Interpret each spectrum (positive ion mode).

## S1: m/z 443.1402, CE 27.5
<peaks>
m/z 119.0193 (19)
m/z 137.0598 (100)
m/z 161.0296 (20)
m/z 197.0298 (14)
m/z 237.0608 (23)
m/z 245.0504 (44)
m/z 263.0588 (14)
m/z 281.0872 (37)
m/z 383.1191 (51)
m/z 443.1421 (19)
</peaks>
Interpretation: Losses from the precursor: C2H4O2 to 383.1191, C6H10O5 to 281.0872.

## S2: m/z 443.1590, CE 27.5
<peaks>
m/z 54.0346 (3)
m/z 55.0424 (4)
m/z 81.0454 (21) [C4H5N2+]
m/z 82.0532 (8)
m/z 85.0290 (5) [C4H5O2+]
m/z 122.0715 (100) [C6H8N3+]
m/z 123.0793 (91) [C6H9N3+•]
m/z 163.0390 (10) [C9H7O3+]
m/z 281.1066 (61)
m/z 443.1598 (83) [C18H27N4O7S+ precursor]
</peaks>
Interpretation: Ion formula probably C18H27N4O7S+.
Structure candidates for C18H26N4O7S [M+H]+, most likely first: 17% Cc1ncc(Cn2c(C)c(CCOC3OC(CO)C(O)C(O)C3O)sc2=O)c(N)n1 (in silico) | 83% something else

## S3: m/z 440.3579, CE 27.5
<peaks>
m/z 57.0707 (28) [C4H9+]
m/z 71.0862 (29) [C5H11+]
m/z 73.0655 (6) [C4H9O+]
m/z 85.1018 (25) [C6H13+]
m/z 89.0602 (100) [C4H9O2+]
m/z 133.0860 (46) [C6H13O3+]
m/z 177.1122 (17) [C8H17O4+]
m/z 229.2158 (10) [C14H29O2+]
m/z 283.1753 (12) [C12H27O7+]
m/z 423.3306 (16)
</peaks>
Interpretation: Tentatively CCCCCCCCCCOCCOCCOCCOCCOCCOCCO or a related isomer (C22H46O7, [M+NH4]+). Likely class: Organooxygen compounds.
Structure candidates for C22H46O7 [M+NH4]+, most likely first: 64% CCCCCCCCCCOCCOCCOCCOCCOCCOCCO | 6% CC(C)CCCCCCCOCCOCCOCCOCCOCCOCCO | 30% something else

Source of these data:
Study organism: Lonicera japonica
Acquired on: Q Exactive
Dataset: Reference metabolome of Lonicera japonica, several tissues, redundant spectra removed
